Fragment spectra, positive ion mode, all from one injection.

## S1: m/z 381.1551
strong (>30%): 229.123 [C15H17O2+] 257.117 [C16H17O3+] 271.133 [C17H19O3+] 289.144 [C17H21O4+] 299.128 [C18H19O4+] 317.139 [C18H21O5+] 335.149 [C18H23O6+] 345.134 [C19H21O6+] 349.136 363.145 381.154 [precursor]
medium (5-30%): 105.070 [C8H9+] 157.101 [C12H13+] 173.096 [C12H13O+] 187.112 [C13H15O+] 199.111 [C14H15O+] 211.112 [C15H15O+] 215.107 [C14H15O2+] 225.127 [C16H17O+] 239.107 [C16H15O2+] 243.102 [C15H15O3+] 243.138 [C16H19O2+] 253.124 255.138 [C17H19O2+] 275.128 [C16H19O4+] 303.124 [C17H19O5+] 327.123 [C19H19O5+] 345.170
Annotation?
Ion C19H25O8+, likely [M+H]+ of C19H24O8; structure open. (p = 0.96). Observed at 286 s.

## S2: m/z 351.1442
strong (>30%): 287.128 [C17H19O4+] 333.135 351.144 [precursor]
medium (5-30%): 145.101 [C11H13+] 157.101 [C12H13+] 171.117 [C13H15+] 173.096 [C12H13O+] 185.097 [C13H13O+] 199.112 [C14H15O+] 203.107 [C13H15O2+] 213.127 [C15H17O+] 217.123 [C14H17O2+] 227.107 [C15H15O2+] 229.122 [C15H17O2+] 231.138 [C15H19O2+] 241.123 [C16H17O2+] 243.138 [C16H19O2+] 245.117 [C15H17O3+] 253.098 259.133 [C16H19O3+] 269.118 [C17H17O3+] 269.154 273.115 287.164 305.140 315.123 [C18H19O5+] 315.160 333.173
What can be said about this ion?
Ion C18H23O7+, likely [M+H]+ of C18H22O7; structure open. (p = 0.88). Observed at 281 s.

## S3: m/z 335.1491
strong (>30%): 271.133 [C17H19O3+] 317.140 335.149 [precursor]
medium (5-30%): 95.049 [C6H7O+] 143.086 [C11H11+] 145.101 [C11H13+] 157.101 [C12H13+] 159.117 [C12H15+] 171.117 [C13H15+] 173.096 [C12H13O+] 183.117 [C14H15+] 187.112 [C13H15O+] 199.112 [C14H15O+] 201.128 [C14H17O+] 211.112 [C15H15O+] 215.106 [C14H15O2+] 225.128 [C16H17O+] 229.122 [C15H17O2+] 243.100 243.138 [C16H19O2+] 253.123 [C17H17O2+] 257.116 [C16H17O3+] 271.169 289.144 [C17H21O4+] 299.128 [C18H19O4+] 299.165 317.102 317.178
Which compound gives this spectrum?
Ion C18H23O6+, likely [M+H]+ of C18H22O6; structure open. (p = 0.75). Observed at 305 s.

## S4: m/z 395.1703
strong (>30%): 285.149 [C18H21O3+] 313.143 [C19H21O4+] 331.154 [C19H23O5+] 359.149 [C20H23O6+] 377.162 395.170 [precursor]
medium (5-30%): 157.101 [C12H13+] 187.112 [C13H15O+] 189.091 [C12H13O2+] 199.112 [C14H15O+] 211.113 [C15H15O+] 215.107 [C14H15O2+] 225.127 [C16H17O+] 229.123 [C15H17O2+] 243.138 [C16H19O2+] 257.117 [C16H17O3+] 271.133 [C17H19O3+] 289.144 [C17H21O4+] 295.133 [C19H19O3+] 299.127 [C18H19O4+] 303.160 [C18H23O4+] 317.139 [C18H21O5+] 331.117 [C18H19O6+] 341.138 [C20H21O5+] 349.126 349.165 [C19H25O6+] 377.114 378.159
Best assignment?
Ion C20H27O8+, likely [M+H]+ of C20H26O8; structure open. Class: Prenol lipids. (p = 0.96). Observed at 303 s.

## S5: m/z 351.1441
strong (>30%): 287.128 [C17H19O4+] 305.139 [C17H21O5+] 315.123 [C18H19O5+] 333.135 351.144 [precursor]
medium (5-30%): 145.101 [C11H13+] 157.101 [C12H13+] 159.081 [C11H11O+] 161.096 [C11H13O+] 171.117 [C13H15+] 173.133 [C13H17+] 185.096 [C13H13O+] 199.112 [C14H15O+] 213.128 [C15H17O+] 215.107 [C14H15O2+] 217.123 [C14H17O2+] 227.106 [C15H15O2+] 231.137 241.122 [C16H17O2+] 243.138 [C16H19O2+] 245.117 [C15H17O3+] 259.133 [C16H19O3+] 269.117 [C17H17O3+] 273.113 [C16H17O4+] 287.094 291.124 [C16H19O5+] 315.160 333.172
What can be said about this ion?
Ion C18H23O7+, likely [M+H]+ of C18H22O7; structure open. (p = 0.87). Observed at 289 s.

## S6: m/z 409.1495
strong (>30%): 345.134 [C19H21O6+] 373.128 [C20H21O7+] 391.136 409.148 [precursor]
medium (5-30%): 109.065 [C7H9O+] 211.112 [C15H15O+] 215.107 [C14H15O2+] 241.123 [C16H17O2+] 253.123 [C17H17O2+] 255.139 [C17H19O2+] 257.117 [C16H17O3+] 271.133 [C17H19O3+] 281.153 283.132 [C18H19O3+] 285.113 [C17H17O4+] 285.145 299.128 [C18H19O4+] 299.165 301.145 303.124 [C17H19O5+] 317.139 [C18H21O5+] 327.123 [C19H19O5+] 327.160 345.171 355.155 363.145 373.167 391.180
What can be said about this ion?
The ion is C20H25O9+. (p = 1.00). Observed at 282 s.

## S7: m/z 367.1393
strong (>30%): 257.117 [C16H17O3+] 285.112 [C17H17O4+] 285.149 303.123 [C17H19O5+] 303.159 321.133 [C17H21O6+] 331.118 [C18H19O6+] 331.154 349.129 [C18H21O7+] 349.167 367.138 [precursor]
medium (5-30%): 95.049 [C6H7O+] 157.101 [C12H13+] 173.096 [C12H13O+] 177.091 [C11H13O2+] 187.112 [C13H15O+] 201.091 [C13H13O2+] 201.127 [C14H17O+] 203.107 [C13H15O2+] 213.127 [C15H17O+] 215.107 [C14H15O2+] 229.122 [C15H17O2+] 243.102 [C15H15O3+] 259.132 [C16H19O3+] 261.112 [C15H17O4+] 275.128 [C16H19O4+] 289.108 [C16H17O5+] 313.143
Which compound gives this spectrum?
Ion C18H23O8+, likely [M+H]+ of C18H22O8; structure open. (p = 0.88). Observed at 286 s.

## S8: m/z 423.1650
strong (>30%): 341.139 [C20H21O5+] 359.150 [C20H23O6+] 387.142 405.152 423.164 [precursor]
medium (5-30%): 105.070 [C8H9+] 109.065 [C7H9O+] 123.080 135.080 [C9H11O+] 145.101 [C11H13+] 199.112 [C14H15O+] 211.112 [C15H15O+] 225.128 [C16H17O+] 227.107 [C15H15O2+] 253.123 [C17H17O2+] 269.154 [C18H21O2+] 271.133 [C17H19O3+] 285.112 [C17H17O4+] 285.148 [C18H21O3+] 295.132 [C19H19O3+] 299.128 [C18H19O4+] 313.144 [C19H21O4+] 331.154 [C19H23O5+] 341.176 369.131 369.172 377.162 387.188
What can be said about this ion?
Ion C21H27O9+, likely [M+H]+ of C21H26O9; structure open. (p = 0.93). Observed at 300 s.

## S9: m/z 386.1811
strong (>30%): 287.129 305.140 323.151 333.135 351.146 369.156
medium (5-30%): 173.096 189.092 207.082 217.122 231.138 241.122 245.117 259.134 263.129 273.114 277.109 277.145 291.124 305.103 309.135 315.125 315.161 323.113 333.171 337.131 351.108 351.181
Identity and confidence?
The ion is C18H28NO8+. A better scan would help confirm this. Observed at 299 s.

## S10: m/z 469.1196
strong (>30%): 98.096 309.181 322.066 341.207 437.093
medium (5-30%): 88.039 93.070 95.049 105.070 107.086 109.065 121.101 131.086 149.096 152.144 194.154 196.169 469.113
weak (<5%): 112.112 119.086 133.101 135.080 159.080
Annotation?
Precursor loses CH4O to 437.093. Fragments with one fitting formula: 152.144 C10H18N+, 149.096 C10H13O+, 131.086 C10H11+, 121.101 C9H13+, 109.065 C7H9O+, 107.086 C8H11+, 105.070 C8H9+, 98.096 C6H12N+, 95.049 C6H7O+, 93.070 C7H9+, 88.039 C3H6NO2+. No confident formula. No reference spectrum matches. Observed at 306 s.

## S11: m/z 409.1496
strong (>30%): 299.128 [C18H19O4+] 345.134 [C19H21O6+] 373.124 391.133 409.148 [precursor]
medium (5-30%): 157.101 [C12H13+] 175.076 [C11H11O2+] 183.117 [C14H15+] 215.107 [C14H15O2+] 225.128 [C16H17O+] 229.122 [C15H17O2+] 239.109 241.122 [C16H17O2+] 257.116 271.133 [C17H19O3+] 281.152 283.133 [C18H19O3+] 285.113 [C17H17O4+] 299.164 317.139 [C18H21O5+] 327.123 [C19H19O5+] 327.159 331.119 [C18H19O6+] 345.171 355.156 363.145 [C19H23O7+] 373.171 391.186
Best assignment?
Ion C20H25O9+, likely [M+H]+ of C20H24O9; structure open. (p = 0.75). Observed at 291 s.

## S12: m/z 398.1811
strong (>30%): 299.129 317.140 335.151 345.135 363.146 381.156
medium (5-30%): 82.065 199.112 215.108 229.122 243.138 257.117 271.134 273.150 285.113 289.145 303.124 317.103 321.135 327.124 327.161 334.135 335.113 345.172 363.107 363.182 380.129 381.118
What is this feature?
Ion C19H28NO8+, likely [M+NH4]+ of C19H24O8; structure open. Observed at 282 s.

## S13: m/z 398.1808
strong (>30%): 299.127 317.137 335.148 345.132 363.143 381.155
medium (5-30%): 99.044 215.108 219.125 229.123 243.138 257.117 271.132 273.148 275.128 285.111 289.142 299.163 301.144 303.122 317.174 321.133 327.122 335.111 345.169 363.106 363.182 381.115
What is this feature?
Ion C19H28NO8+, likely [M+NH4]+ of C19H24O8; structure open. Observed at 293 s.

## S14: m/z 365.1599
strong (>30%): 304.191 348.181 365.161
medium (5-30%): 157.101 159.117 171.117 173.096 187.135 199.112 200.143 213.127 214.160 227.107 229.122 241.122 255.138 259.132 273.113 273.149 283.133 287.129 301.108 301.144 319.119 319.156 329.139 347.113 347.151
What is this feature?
Ion C19H25O7+, likely [M+H]+ of C19H24O7; structure open. Much of the strong signal is not assigned to this ion. Observed at 290 s.

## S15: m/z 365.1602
strong (>30%): 255.138 [C17H19O2+] 283.133 [C18H19O3+] 301.144 [C18H21O4+] 329.139 [C19H21O5+] 347.113 347.152 365.161 [precursor]
medium (5-30%): 157.102 [C12H13+] 171.117 [C13H15+] 173.096 [C12H13O+] 187.111 [C13H15O+] 189.091 [C12H13O2+] 199.112 [C14H15O+] 213.128 [C15H17O+] 227.107 [C15H15O2+] 229.122 [C15H17O2+] 231.102 [C14H15O3+] 241.122 [C16H17O2+] 245.117 [C15H17O3+] 255.101 [C16H15O3+] 259.132 [C16H19O3+] 273.113 [C16H17O4+] 273.149 [C17H21O3+] 287.129 301.109 305.140 319.118 [C17H19O6+] 319.156
What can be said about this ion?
Ion C19H25O7+, likely [M+H]+ of C19H24O7; structure open. (p = 0.90). Observed at 281 s.

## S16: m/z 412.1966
strong (>30%): 81.034 [C5H5O+] 127.039 [C6H7O3+] 177.005 178.008 313.144 [C19H21O4+] 331.155 [C19H23O5+] 359.150 [C20H23O6+] 377.122 377.161 394.054 395.173
medium (5-30%): 82.065 128.042 139.031 141.028 153.055 [C8H9O3+] 267.138 [C18H19O2+] 271.134 [C17H19O3+] 285.149 [C18H21O3+] 303.160 [C18H23O4+] 317.139 [C18H21O5+] 331.118 [C18H19O6+] 335.150 [C18H23O6+] 341.139 [C20H21O5+] 346.050 349.131 349.164 [C19H25O6+] 395.132
What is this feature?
Ion C20H30NO8+, likely [M+NH4]+ of C20H26O8; structure open. (p = 0.80). Observed at 316 s.

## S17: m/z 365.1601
strong (>30%): 241.121 [C16H17O2+] 255.138 [C17H19O2+] 259.133 [C16H19O3+] 273.149 [C17H21O3+] 283.133 [C18H19O3+] 301.144 [C18H21O4+] 319.155 [C18H23O5+] 329.139 [C19H21O5+] 347.150 [C19H23O6+] 347.185 365.158 [precursor]
medium (5-30%): 109.065 [C7H9O+] 119.085 [C9H11+] 157.101 [C12H13+] 159.117 [C12H15+] 171.117 [C13H15+] 185.132 [C14H17+] 199.112 [C14H15O+] 213.127 [C15H17O+] 227.107 [C15H15O2+] 255.110 287.128 [C17H19O4+] 301.112 305.140 307.152 311.128 [C19H19O4+] 329.175 347.112
What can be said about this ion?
Ion C19H25O7+, likely [M+H]+ of C19H24O7; structure open. (p = 0.88). Observed at 316 s.

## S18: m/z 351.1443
strong (>30%): 287.128 [C17H19O4+] 305.139 [C17H21O5+] 315.123 [C18H19O5+] 333.135 351.143 [precursor]
medium (5-30%): 109.065 [C7H9O+] 143.118 145.101 [C11H13+] 157.101 [C12H13+] 159.080 [C11H11O+] 171.117 [C13H15+] 187.112 [C13H15O+] 199.112 [C14H15O+] 203.107 [C13H15O2+] 213.127 [C15H17O+] 217.122 [C14H17O2+] 227.107 [C15H15O2+] 241.122 [C16H17O2+] 243.138 [C16H19O2+] 245.117 [C15H17O3+] 259.133 [C16H19O3+] 269.118 [C17H17O3+] 269.152 273.113 287.164 291.124 315.159 333.171
What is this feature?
Ion C18H23O7+, likely [M+H]+ of C18H22O7; structure open. (p = 0.88). Observed at 296 s.

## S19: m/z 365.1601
strong (>30%): 255.138 [C17H19O2+] 301.144 [C18H21O4+] 319.155 [C18H23O5+] 329.139 [C19H21O5+] 347.151 365.160 [precursor]
medium (5-30%): 157.101 [C12H13+] 159.117 [C12H15+] 171.117 [C13H15+] 173.096 [C12H13O+] 185.096 [C13H13O+] 187.112 [C13H15O+] 199.111 [C14H15O+] 213.128 [C15H17O+] 227.107 [C15H15O2+] 229.122 [C15H17O2+] 231.102 [C14H15O3+] 231.138 [C15H19O2+] 241.122 [C16H17O2+] 245.118 [C15H17O3+] 259.133 [C16H19O3+] 273.114 273.148 [C17H21O3+] 283.133 [C18H19O3+] 287.128 [C17H19O4+] 301.108 [C17H17O5+] 311.128 [C19H19O4+] 347.112
What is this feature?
Ion C19H25O7+, likely [M+H]+ of C19H24O7; structure open. (p = 0.90). Observed at 297 s.

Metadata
Source given for the study: environmental samples
Instrument: Q Exactive
Preparation in this study: Seawater filtered (0.2 um Sterivex), acidified to pH 2, extracted on PPL cartridges, eluted with methanol; analysed by UHPLC-Q Exactive orbitrap LC-MS/MS.
Material: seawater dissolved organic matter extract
Time: initial
Setting: dark incubation experiment
Extract: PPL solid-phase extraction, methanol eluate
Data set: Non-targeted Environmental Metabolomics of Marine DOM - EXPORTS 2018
